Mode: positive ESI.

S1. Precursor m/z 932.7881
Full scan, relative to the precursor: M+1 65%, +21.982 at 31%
(95.085, 15) = C7H11+
(121.101, 12) = C9H13+
(259.206, 11) = C18H27O+
(275.200, 15) = C18H27O2+
(277.216, 22) = C18H29O2+
(575.501, 30) = C37H67O4+
(577.519, 15) = C37H69O4+
(587.466, 30) = C37H63O5+
(601.518, 27) = C39H69O4+
(603.532, 39) = C39H71O4+
(605.477, 14) = C37H65O6+
(613.483, 28)
(614.485, 19)
(615.496, 100) = C39H67O5+
(617.512, 26) = C39H69O5+
(631.491, 14) = C39H67O6+
(879.738, 12) = C57H99O6+ (loss of 2 H2O + NH3)
(932.788, 43) = C57H106NO8+ (precursor)
Ion formula probably C57H106NO8+. Retention time: 569 s. CE 35.

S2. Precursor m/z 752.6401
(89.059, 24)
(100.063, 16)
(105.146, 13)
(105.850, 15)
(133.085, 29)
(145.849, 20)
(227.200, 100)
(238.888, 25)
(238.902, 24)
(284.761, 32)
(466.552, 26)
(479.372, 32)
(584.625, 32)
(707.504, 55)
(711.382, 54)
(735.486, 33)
Ion formula probably C45H86NO7+. This scan alone may not settle the call. Retention time: 571 s. CE 35.

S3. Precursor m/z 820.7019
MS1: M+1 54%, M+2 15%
(99.002, 14)
(106.879, 16)
(116.108, 17)
(118.033, 21)
(122.016, 20)
(133.085, 75)
(207.888, 26)
(493.388, 74) = C30H53O5+
(503.410, 100) = C32H55O4+
(603.532, 99) = C39H71O4+
(623.093, 34)
Ion formula probably C50H94NO7+. Retention time: 571 s. CE 35.

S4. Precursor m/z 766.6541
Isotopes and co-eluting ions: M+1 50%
(95.085, 6) = C7H11+
(109.101, 16) = C8H13+
(121.101, 2)
(155.106, 3)
(173.117, 6) = C9H17O3+
(265.252, 4) = C18H33O+
(465.357, 2)
(467.373, 62) = C28H51O5+
(493.388, 100) = C30H53O5+
(577.518, 60) = C37H69O4+
Ion formula probably C46H88NO7+. Retention time: 573 s. CE 35.

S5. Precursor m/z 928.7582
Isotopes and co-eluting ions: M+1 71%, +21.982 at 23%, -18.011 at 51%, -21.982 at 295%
(95.085, 67) = C7H11+
(107.085, 38) = C8H11+
(121.101, 38) = C9H13+
(135.117, 27) = C10H15+
(261.222, 27)
(275.200, 30) = C18H27O2+
(293.211, 100) = C18H29O3+
(339.290, 25) = C24H37N+•
(575.502, 56) = C37H67O4+
(597.485, 74) = C39H65O4+
(599.504, 50) = C39H67O4+
(601.518, 66) = C39H69O4+
(611.466, 29) = C39H63O5+
(613.482, 49) = C39H65O5+
(629.475, 64) = C39H65O6+
(631.493, 55) = C39H67O6+
(877.725, 90)
(893.723, 29) = C57H97O7+ (loss of H2O + NH3)
Ion formula probably C57H102NO8+. Retention time: 570 s. CE 35.

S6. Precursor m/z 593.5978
(83.085, 2)
(85.101, 4) = C6H13+
(87.044, 8) = C4H7O2+
(89.059, 35)
(117.091, 3)
(133.085, 23)
(177.112, 11)
(199.125, 2)
(221.138, 3)
(265.164, 2)
(309.326, 25) = C20H41N2+
(310.310, 100) = C20H40NO+
(310.331, 3)
(327.336, 21) = C20H43N2O+
(593.597, 25) = C38H77N2O2+ (precursor)
[M+H]+ of C38H76N2O2; a weak lead is CCCCCCCCCCCCCCCCCC(=O)NCCNC(=O)CCCCCCCCCCCCCCCCC or something close to it. Likely class: Fatty Acyls. The spectrum may be mixed. Retention time: 572 s. CE 35.
Candidates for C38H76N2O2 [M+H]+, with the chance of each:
64% CCCCCCCCCCCCCCCCCC(=O)NCCNC(=O)CCCCCCCCCCCCCCCCC
36% not listed

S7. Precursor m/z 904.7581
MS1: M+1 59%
(93.070, 19) = C7H9+
(95.085, 23) = C7H11+
(109.101, 15) = C8H13+
(121.101, 14) = C9H13+
(135.116, 14) = C10H15+
(277.216, 45) = C18H29O2+
(293.211, 12) = C18H29O3+
(505.388, 13) = C31H53O5+
(533.420, 14) = C33H57O5+
(547.471, 52) = C35H63O4+
(575.502, 100) = C37H67O4+
(587.466, 82) = C37H63O5+
(589.480, 20) = C37H65O5+
(605.474, 12) = C37H65O6+
(613.482, 28)
(615.497, 56) = C39H67O5+
(631.490, 12) = C39H67O6+
(869.723, 13) = C55H97O7+ (loss of H2O + NH3)
Ion formula probably C55H102NO8+. Retention time: 571 s. CE 35.

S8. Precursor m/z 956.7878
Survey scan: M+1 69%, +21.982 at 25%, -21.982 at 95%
(121.101, 36) = C9H13+
(131.085, 24) = C10H11+
(264.269, 31)
(283.204, 26) = C20H27O+
(339.288, 46) = C21H39O3+
(439.341, 23) = C26H47O5+
(575.504, 30)
(577.518, 100) = C37H69O4+
(587.281, 23)
(599.504, 53) = C39H67O4+
(601.521, 41)
(603.533, 99) = C39H71O4+
(613.476, 25)
(629.476, 32) = C39H65O6+
(639.496, 52) = C41H67O5+
(673.498, 28)
(877.727, 25) = C57H97O6+ (loss of C2H9NO2)
(903.740, 63) = C59H99O6+ (loss of 2 H2O + NH3)
Ion formula probably C59H106NO8+. This scan alone may not settle the call. Retention time: 570 s. CE 35.

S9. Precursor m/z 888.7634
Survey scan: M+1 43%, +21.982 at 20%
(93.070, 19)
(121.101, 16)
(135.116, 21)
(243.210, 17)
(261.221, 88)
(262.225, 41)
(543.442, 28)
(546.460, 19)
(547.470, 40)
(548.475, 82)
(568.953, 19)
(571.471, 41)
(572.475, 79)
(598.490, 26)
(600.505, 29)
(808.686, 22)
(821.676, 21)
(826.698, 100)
Ion formula probably C55H102NO7+. Retention time: 572 s. CE 35.

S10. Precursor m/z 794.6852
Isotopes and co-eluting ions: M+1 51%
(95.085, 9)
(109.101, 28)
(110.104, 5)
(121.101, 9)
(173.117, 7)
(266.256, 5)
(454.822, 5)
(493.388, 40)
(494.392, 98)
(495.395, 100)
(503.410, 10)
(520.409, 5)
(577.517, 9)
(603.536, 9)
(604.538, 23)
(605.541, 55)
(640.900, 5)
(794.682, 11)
Ion formula probably C48H92NO7+. Retention time: 568 s. CE 35.

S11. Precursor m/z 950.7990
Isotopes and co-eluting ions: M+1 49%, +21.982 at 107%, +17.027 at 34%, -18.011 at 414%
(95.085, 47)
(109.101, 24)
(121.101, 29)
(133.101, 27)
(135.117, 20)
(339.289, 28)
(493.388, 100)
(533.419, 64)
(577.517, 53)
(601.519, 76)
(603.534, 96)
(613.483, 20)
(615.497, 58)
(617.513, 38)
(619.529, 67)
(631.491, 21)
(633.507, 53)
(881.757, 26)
Low-mass fragments fit 135.117 C10H15+, 121.101 C9H13+, 109.101 C8H13+, 95.085 C7H11+. No confident formula. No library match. Retention time: 569 s. CE 35.

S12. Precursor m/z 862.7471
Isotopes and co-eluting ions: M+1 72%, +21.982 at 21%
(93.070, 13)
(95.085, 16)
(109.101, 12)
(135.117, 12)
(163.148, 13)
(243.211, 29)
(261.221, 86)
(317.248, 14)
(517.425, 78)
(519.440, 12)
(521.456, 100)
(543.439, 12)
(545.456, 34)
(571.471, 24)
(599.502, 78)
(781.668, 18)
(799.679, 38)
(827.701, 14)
Low-mass fragments fit 135.117 C10H15+, 109.101 C8H13+, 95.085 C7H11+, 93.070 C7H9+. No confident formula. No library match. Retention time: 570 s. CE 35.

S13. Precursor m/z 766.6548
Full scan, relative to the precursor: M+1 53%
(95.085, 7) = C7H11+
(97.101, 2)
(109.101, 20) = C8H13+
(121.101, 3)
(135.116, 3)
(155.106, 3)
(173.117, 5) = C9H17O3+
(265.252, 5) = C18H33O+
(467.373, 63) = C28H51O5+
(493.389, 100) = C30H53O5+
(577.518, 62) = C37H69O4+
Ion formula probably C46H88NO7+. Retention time: 570 s. CE 35.

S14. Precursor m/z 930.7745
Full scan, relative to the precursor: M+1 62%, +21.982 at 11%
(95.085, 27) = C7H11+
(107.085, 14) = C8H11+
(109.101, 17) = C8H13+
(121.101, 17) = C9H13+
(135.116, 14) = C10H15+
(275.200, 16) = C18H27O2+
(277.215, 39) = C18H29O2+
(293.211, 22) = C18H29O3+
(491.373, 13) = C30H51O5+
(573.486, 60) = C37H65O4+
(587.466, 38) = C37H63O5+
(601.518, 50) = C39H69O4+
(603.461, 13) = C37H63O6+
(603.533, 21) = C39H71O4+
(613.481, 100) = C39H65O5+
(615.497, 40) = C39H67O5+
(631.491, 39) = C39H67O6+
(895.735, 21) = C57H99O7+ (loss of H2O + NH3)
Ion formula probably C57H104NO8+. Retention time: 572 s. CE 35.

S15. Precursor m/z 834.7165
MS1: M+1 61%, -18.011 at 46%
(89.059, 29)
(133.086, 25)
(239.095, 20)
(243.211, 25) = C18H27+
(261.221, 100) = C18H29O+
(285.009, 24)
(299.061, 36)
(355.070, 46)
(356.071, 32)
(357.067, 34)
(493.388, 55) = C30H53O5+
(517.425, 67) = C33H57O4+
(521.456, 92) = C33H61O4+
(545.456, 42) = C35H61O4+
(571.472, 28)
(599.503, 84)
(603.535, 20) = C39H71O4+
(799.679, 67) = C51H91O6+ (loss of H2O + NH3)
Ion formula probably C51H96NO7+. Retention time: 570 s. CE 35.

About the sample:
Source: Homo sapiens
Mass spectrometer: Obitrap ID-X Tribrid
Time: 2-10 days (fresh, pre-placement)
Decomposition stage: Fresh
Clinical group: deceased body donor
Material: tibial bone
Method: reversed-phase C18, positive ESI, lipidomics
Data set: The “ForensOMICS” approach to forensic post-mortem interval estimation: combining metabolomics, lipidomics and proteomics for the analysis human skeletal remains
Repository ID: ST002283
